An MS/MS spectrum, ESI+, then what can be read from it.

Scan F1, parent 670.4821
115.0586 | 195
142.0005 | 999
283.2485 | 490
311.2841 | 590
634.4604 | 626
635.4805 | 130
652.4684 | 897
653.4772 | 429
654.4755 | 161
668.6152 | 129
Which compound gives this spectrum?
Losses from the precursor: 2 H2O to 634.4604. No confident formula. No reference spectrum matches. tR 6.3 min.

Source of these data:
Species: Roseomonas sp.
Mass spectrometer: impact HD
Setting: human skin isolate
Material: culture extract of skin isolate
Extract: SPE HLB, 100% MeOH elution
Medium: TSB
Project: Human Skin Microbiome Isolates
Keywords: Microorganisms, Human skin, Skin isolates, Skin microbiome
